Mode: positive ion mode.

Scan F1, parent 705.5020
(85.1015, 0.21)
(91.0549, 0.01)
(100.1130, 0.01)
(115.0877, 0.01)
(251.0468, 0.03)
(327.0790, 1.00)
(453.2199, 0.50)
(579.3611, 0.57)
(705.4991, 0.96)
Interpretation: Fragment formulas: 579.3611 C36H52O4P+, 453.2199 C27H34O4P+, 327.0790 C18H16O4P+, 85.1015 C6H13+. Tentative composition C45H70O4P+. Likely class: Organic phosphoric acids and derivatives. Confidence 0.67. Retention 12.9 min.
Candidates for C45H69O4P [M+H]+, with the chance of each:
tris(2-nonylphenyl) phosphate, CCCCCCCCCc1ccccc1OP(=O)(Oc1ccccc1CCCCCCCCC)Oc1ccccc1CCCCCCCCC 9%
tris[2-(7-methyloctyl)phenyl] phosphate, CC(C)CCCCCCc1ccccc1OP(=O)(Oc1ccccc1CCCCCCC(C)C)Oc1ccccc1CCCCCCC(C)C 7%
tris(4-nonylphenyl) phosphate, CCCCCCCCCc1ccc(OP(=O)(Oc2ccc(CCCCCCCCC)cc2)Oc2ccc(CCCCCCCCC)cc2)cc1 7%
CCCCCCC(C)(C)c1ccc(OP(=O)(Oc2ccc(C(C)(C)CCCCCC)cc2)Oc2ccc(C(C)(C)CCCCCC)cc2)cc1 (in silico) 4%
none of these 73%

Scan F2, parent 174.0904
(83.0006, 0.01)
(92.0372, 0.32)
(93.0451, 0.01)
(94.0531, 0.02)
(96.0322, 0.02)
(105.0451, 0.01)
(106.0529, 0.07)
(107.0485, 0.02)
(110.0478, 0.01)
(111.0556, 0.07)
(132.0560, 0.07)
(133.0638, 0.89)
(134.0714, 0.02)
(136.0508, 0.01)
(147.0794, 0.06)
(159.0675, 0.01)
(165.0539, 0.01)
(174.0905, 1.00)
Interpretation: By mass alone: 132.0560 C7H6N3+. Retention 13.0 min.

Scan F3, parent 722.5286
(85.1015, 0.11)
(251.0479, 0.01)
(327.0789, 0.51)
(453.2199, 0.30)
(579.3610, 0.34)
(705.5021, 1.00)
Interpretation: Precursor loses NH3 to 705.5021. Tentative composition C45H73NO4P+. Confidence 0.51. Retention 13.0 min.
Candidates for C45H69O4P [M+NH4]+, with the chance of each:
tris(4-nonylphenyl) phosphate, CCCCCCCCCc1ccc(OP(=O)(Oc2ccc(CCCCCCCCC)cc2)Oc2ccc(CCCCCCCCC)cc2)cc1 20%
tris(2-nonylphenyl) phosphate, CCCCCCCCCc1ccccc1OP(=O)(Oc1ccccc1CCCCCCCCC)Oc1ccccc1CCCCCCCCC 5%
(3-nonylphenyl) bis(4-nonylphenyl) phosphate, CCCCCCCCCc1ccc(OP(=O)(Oc2ccc(CCCCCCCCC)cc2)Oc2cccc(CCCCCCCCC)c2)cc1 3%
CC(C)CCCCCCc1ccc(OP(=O)(Oc2ccc(CCCCCCC(C)C)cc2)Oc2ccc(CCCCCCC(C)C)cc2)cc1 (in silico) 3%
none of these 69%

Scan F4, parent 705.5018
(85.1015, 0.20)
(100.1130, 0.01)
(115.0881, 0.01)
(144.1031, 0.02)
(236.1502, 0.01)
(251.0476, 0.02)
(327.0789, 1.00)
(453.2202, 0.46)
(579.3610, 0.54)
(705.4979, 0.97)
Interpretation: By mass alone: 85.1015 C6H13+. Tentative formulas, best first: C45H70O4P+ (score 0.28, explains 87%). Retention 13.0 min.

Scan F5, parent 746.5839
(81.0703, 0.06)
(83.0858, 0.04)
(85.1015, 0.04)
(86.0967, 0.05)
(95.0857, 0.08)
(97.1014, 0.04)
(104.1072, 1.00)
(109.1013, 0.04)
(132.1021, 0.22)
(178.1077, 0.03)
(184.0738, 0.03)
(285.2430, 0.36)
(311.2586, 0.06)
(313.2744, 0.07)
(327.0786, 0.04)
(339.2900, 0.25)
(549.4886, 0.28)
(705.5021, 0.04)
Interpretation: By mass alone: 132.1021 C6H14NO2+, 104.1072 C5H14NO+, 95.0857 C7H11+. Commonly read as 104.1072 (choline), though other structures fit. Retention 13.1 min.

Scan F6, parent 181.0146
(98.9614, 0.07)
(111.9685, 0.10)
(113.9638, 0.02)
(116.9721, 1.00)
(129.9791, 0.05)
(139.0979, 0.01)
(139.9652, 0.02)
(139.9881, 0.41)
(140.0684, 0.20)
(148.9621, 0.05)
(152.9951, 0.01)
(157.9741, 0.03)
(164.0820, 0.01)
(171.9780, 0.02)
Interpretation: Likely inorganic or metal-containing ion. Confidence 0.80. Retention 13.1 min.

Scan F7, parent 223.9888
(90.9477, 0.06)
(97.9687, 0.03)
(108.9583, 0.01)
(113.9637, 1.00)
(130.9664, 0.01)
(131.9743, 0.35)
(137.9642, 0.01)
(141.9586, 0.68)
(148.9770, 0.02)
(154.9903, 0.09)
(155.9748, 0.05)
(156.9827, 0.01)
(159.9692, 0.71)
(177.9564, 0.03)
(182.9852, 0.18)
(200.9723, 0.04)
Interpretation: Likely inorganic or metal-containing ion. Confidence 0.80. Retention 13.1 min.

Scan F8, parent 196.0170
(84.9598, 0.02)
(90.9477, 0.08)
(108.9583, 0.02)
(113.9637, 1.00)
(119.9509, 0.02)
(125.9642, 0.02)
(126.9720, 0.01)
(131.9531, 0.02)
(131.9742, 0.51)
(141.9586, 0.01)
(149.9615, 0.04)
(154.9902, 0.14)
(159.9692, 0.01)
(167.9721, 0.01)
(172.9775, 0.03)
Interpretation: Likely inorganic or metal-containing ion. Confidence 0.80. Retention 13.2 min.

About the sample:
Mass spectrometer: Q Exactive
Run type: blank
Data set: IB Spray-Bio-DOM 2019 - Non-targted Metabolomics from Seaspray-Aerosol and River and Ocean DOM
